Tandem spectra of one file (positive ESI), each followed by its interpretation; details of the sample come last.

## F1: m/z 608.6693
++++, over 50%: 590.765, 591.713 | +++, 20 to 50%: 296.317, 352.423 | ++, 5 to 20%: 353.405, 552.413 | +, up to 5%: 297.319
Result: Reads as inorganic or metal-containing ion. Estimated probability 0.80. It comes off at 75.3 min.

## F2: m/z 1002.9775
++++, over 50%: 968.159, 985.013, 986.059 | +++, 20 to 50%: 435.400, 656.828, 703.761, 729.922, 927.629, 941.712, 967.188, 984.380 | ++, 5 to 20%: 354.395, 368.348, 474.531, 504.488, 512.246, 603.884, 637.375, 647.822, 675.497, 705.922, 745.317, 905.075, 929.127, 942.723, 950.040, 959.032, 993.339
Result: Ion formula probably C65H128NO5+. A better scan would help confirm this. It comes off at 75.1 min.

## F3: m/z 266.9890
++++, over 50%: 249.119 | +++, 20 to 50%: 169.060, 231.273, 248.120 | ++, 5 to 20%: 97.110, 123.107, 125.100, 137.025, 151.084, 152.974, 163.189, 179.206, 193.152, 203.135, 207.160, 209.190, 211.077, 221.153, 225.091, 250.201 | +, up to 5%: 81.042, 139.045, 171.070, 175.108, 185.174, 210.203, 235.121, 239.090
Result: Reads as inorganic or metal-containing ion. A better scan would help confirm this. Estimated probability 0.78. It comes off at 75.0 min.

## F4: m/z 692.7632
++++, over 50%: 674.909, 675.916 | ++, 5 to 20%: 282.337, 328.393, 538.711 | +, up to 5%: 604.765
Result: Reads as inorganic or metal-containing ion. A better scan would help confirm this. Estimated probability 0.78. It comes off at 75.0 min.

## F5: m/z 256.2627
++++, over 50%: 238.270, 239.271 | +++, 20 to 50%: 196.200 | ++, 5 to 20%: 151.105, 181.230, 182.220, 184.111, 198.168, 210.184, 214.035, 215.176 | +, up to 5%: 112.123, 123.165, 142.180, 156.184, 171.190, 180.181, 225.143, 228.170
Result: Ion formula probably C16H34NO+. A better scan would help confirm this. Much of the strong signal is not assigned to this ion. It comes off at 75.0 min.

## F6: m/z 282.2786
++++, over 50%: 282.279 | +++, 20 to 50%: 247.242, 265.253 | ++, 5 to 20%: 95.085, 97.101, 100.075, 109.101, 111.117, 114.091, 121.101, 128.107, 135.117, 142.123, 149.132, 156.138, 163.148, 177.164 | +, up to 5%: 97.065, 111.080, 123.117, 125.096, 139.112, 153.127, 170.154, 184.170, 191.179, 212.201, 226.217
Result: Mass differences fit NH3 to 265.253, H2O + NH3 to 247.242. Main product ions: 265.253 C18H33O+, 247.242 C18H31+. A weak lead: FA 18:1 amide, C18H35NO, [M+H]+. Estimated probability 0.61. It comes off at 75.2 min.

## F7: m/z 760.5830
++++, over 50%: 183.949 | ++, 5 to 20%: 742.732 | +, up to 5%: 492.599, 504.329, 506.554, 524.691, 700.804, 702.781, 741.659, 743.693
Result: The ion is C42H83NO8P+. A better scan would help confirm this. Much of the strong signal is not assigned to this ion. It comes off at 75.0 min.

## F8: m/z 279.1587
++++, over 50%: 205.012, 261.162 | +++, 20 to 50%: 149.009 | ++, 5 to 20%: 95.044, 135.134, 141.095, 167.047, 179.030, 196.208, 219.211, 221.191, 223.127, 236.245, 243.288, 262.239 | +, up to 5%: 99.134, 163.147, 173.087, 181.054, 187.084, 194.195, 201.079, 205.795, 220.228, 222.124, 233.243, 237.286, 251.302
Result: Ion formula probably C16H23O4+. Much of the strong signal is not assigned to this ion. It comes off at 75.2 min.

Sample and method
Source: Homo sapiens
Acquired on: LTQ Orbitrap Velos
Sample metadata: treatment: MERS-CoV delta4b mutant infection; method: lipidomics, positive mode; material: Calu-3 2B4 cells; time: 18 hours
Study: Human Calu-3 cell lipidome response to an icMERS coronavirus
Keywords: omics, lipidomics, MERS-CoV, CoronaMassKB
